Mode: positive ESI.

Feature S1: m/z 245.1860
[86.097:100% C5H12N+,112.896:16%,69.070:13% C5H9+,109.098:5%,78.090:5%,154.919:4%]
ID: Best ion formula, uncertain: C12H25N2O3+. It comes off at 1.7 min. Collision energy 35.
Candidates for C12H24N2O3 [M+H]+, with the chance of each: 0.20 H-Leu-Ile-OH, CCC(C)C(NC(=O)C(N)CC(C)C)C(=O)O; 0.09 Leucylleucine, CC(C)CC(N)C(=O)NC(CC(C)C)C(=O)O; 0.06 H-Ile-Leu-OH, CCC(C)C(N)C(=O)NC(CC(C)C)C(=O)O; 0.65 something else

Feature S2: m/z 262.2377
[262.239:100% precursor,200.202:54% C12H26NO+ (loss of C2H6O2),112.896:25%,59.049:23% C3H7O+,114.894:22%,88.076:20% C4H10NO+,57.070:16% C4H9+,70.065:15% C4H8N+,102.092:15% C5H12NO+,71.086:14% C5H11+,121.009:6%,135.023:5%,149.993:5%,105.094:5%]
ID: [M+H]+ of C14H31NO3; best candidate, uncertain: 2-[2-(2-hydroxyethoxy)ethyl-octylamino]ethanol, CCCCCCCCN(CCO)CCOCCO. It comes off at 1.7 min. Collision energy 35.
Candidates for C14H31NO3 [M+H]+, with the chance of each: 0.67 2-[2-(2-hydroxyethoxy)ethyl-octylamino]ethanol, CCCCCCCCN(CCO)CCOCCO; 0.33 something else

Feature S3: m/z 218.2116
[218.212:100% precursor,88.076:18% C4H10NO+,70.066:17% C4H8N+,106.087:8% C4H12NO2+,57.070:6% C4H9+,200.202:6% C12H26NO+ (loss of H2O),102.092:5% C5H12NO+,71.086:4% C5H11+,174.186:1% C10H24NO+ (loss of C2H4O),213.005:1%,127.013:1%,116.934:1%,137.157:1%,97.023:1%]
ID: [M+H]+ of C12H27NO2; best candidate, uncertain: 2-[2-hydroxyethyl(octyl)amino]ethanol, CCCCCCCCN(CCO)CCO. It comes off at 1.7 min. Collision energy 35.
Candidates, with the chance of each: 0.60 2-[2-hydroxyethyl(octyl)amino]ethanol, CCCCCCCCN(CCO)CCO as [M+H]+; 0.07 Dodecanoic acid, CCCCCCCCCCCC(=O)O as [M+NH4]+; 0.33 something else

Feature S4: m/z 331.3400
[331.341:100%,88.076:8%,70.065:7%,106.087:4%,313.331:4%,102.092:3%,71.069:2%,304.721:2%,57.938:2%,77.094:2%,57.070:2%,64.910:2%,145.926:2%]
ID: Composition C20H44NO2+; not identified further. The selected precursor is its M+1 isotope peak. It comes off at 1.7 min. Collision energy 35.

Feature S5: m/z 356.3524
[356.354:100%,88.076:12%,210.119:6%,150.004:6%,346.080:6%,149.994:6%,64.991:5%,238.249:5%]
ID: Best ion formula, uncertain: C22H46NO2+. It comes off at 1.8 min. Collision energy 35.

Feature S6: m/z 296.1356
[164.094:100% C7H10N5+,296.137:18% precursor]
ID: [M+H]+ of C12H17N5O4; a weak lead is N6,N6-Dimethyladenosine, CN(C)c1ncnc2c1ncn2C1OC(CO)C(O)C1O or something close to it. Likely class: Purine nucleosides. This scan alone may not settle the call. It comes off at 1.8 min. Collision energy 35.
Candidates for C12H17N5O4 [M+H]+, with the chance of each: 0.28 N6,N6-Dimethyladenosine, CN(C)c1ncnc2c1ncn2C1OC(CO)C(O)C1O; 0.03 n6-ethyladenosine, CCNc1ncnc2c1ncn2C1OC(CO)C(O)C1O; 0.69 something else

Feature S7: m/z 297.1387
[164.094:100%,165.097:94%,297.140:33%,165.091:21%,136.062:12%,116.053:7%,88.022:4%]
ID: [M+H]+ of C12H17N5O4; a weak lead is N6,N6-Dimethyladenosine, CN(C)c1ncnc2c1ncn2C1OC(CO)C(O)C1O or something close to it. The selected precursor is its M+1 isotope peak. It comes off at 1.8 min. Collision energy 35.

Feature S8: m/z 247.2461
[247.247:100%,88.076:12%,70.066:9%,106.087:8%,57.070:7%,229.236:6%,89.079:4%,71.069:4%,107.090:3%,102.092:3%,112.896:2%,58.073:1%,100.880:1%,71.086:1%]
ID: Composition C14H32NO2+; not identified further. The selected precursor is its M+1 isotope peak. It comes off at 1.8 min. Collision energy 35.

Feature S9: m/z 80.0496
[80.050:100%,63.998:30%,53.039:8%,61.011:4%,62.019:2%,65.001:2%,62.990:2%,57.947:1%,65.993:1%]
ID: Best ion formula, uncertain: C5H6N+. It comes off at 1.8 min. Collision energy 35.

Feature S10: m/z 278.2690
[59.050:100% C3H7O+,103.076:65% C5H11O2+,57.070:36% C4H9+,71.086:33% C5H11+,85.102:25% C6H13+,121.086:10% C5H13O3+,219.058:6%,149.024:6%,201.048:5%,249.184:4%,151.946:4%,73.085:3%]
ID: [M+NH4]+ of C15H32O3; a weak lead is 1-[2-(2-methoxyethoxy)ethoxy]decane, CCCCCCCCCCOCCOCCOC or something close to it. It comes off at 1.8 min. Collision energy 35.
Candidates for C15H32O3 [M+NH4]+, with the chance of each: 0.52 1-[2-(2-methoxyethoxy)ethoxy]decane, CCCCCCCCCCOCCOCCOC; 0.04 2-(1-decoxypropan-2-yloxy)ethanol, CCCCCCCCCCOCC(C)OCCO; 0.44 something else

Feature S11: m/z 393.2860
[376.261:100% C21H34N3O3+ (loss of NH3),302.187:6%,57.070:5% C4H9+,293.187:4%]
ID: [M+NH4]+ of C21H33N3O3; best candidate, uncertain: CC(C)(C)C(=O)Nc1cc(NC(=O)C(C)(C)C)cc(NC(=O)C(C)(C)C)c1. It comes off at 1.8 min. Collision energy 35.
Candidates for C21H33N3O3 [M+NH4]+, with the chance of each: 0.65 CC(C)(C)C(=O)Nc1cc(NC(=O)C(C)(C)C)cc(NC(=O)C(C)(C)C)c1; 0.05 N-[3,5-bis(2-methylbutanoylamino)phenyl]-2-methylbutanamide, CCC(C)C(=O)Nc1cc(NC(=O)C(C)CC)cc(NC(=O)C(C)CC)c1; 0.30 something else

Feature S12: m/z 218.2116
[218.212:100% precursor,88.076:18% C4H10NO+,70.066:14% C4H8N+,106.087:8% C4H12NO2+,200.202:8% C12H26NO+ (loss of H2O),57.070:7% C4H9+,71.086:5% C5H11+,102.092:5% C5H12NO+,174.186:1% C10H24NO+ (loss of C2H4O),156.175:1%,77.025:1%,58.065:1%,79.026:1%]
ID: [M+H]+ of C12H27NO2; best candidate, uncertain: 2-[2-hydroxyethyl(octyl)amino]ethanol, CCCCCCCCN(CCO)CCO. It comes off at 1.8 min. Collision energy 35.
Candidates, with the chance of each: 0.60 2-[2-hydroxyethyl(octyl)amino]ethanol, CCCCCCCCN(CCO)CCO as [M+H]+; 0.07 Dodecanoic acid, CCCCCCCCCCCC(=O)O as [M+NH4]+; 0.33 something else

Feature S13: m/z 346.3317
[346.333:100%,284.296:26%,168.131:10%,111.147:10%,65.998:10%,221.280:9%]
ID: Composition C20H44NO3+; not identified further. It comes off at 1.8 min. Collision energy 35.

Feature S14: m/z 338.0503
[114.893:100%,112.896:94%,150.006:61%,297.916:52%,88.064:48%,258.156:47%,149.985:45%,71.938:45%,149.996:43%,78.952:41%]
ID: Likely inorganic or metal-containing ion. This scan alone may not settle the call. It comes off at 1.8 min. Collision energy 35.

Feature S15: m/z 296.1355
[164.094:100% C7H10N5+,296.136:17% precursor]
ID: [M+H]+ of C12H17N5O4; a weak lead is N6,N6-Dimethyladenosine, CN(C)c1ncnc2c1ncn2C1OC(CO)C(O)C1O or something close to it. Likely class: Purine nucleosides. This scan alone may not settle the call. It comes off at 1.9 min. Collision energy 35.
Candidates for C12H17N5O4 [M+H]+, with the chance of each: 0.28 N6,N6-Dimethyladenosine, CN(C)c1ncnc2c1ncn2C1OC(CO)C(O)C1O; 0.03 n6-ethyladenosine, CCNc1ncnc2c1ncn2C1OC(CO)C(O)C1O; 0.69 something else

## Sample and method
Species: Vibrio cholerae
MS platform: Thermo Fusion Orbitrap
Method: hilic pos
Strain: N16961 background
Material: bacterial cells
This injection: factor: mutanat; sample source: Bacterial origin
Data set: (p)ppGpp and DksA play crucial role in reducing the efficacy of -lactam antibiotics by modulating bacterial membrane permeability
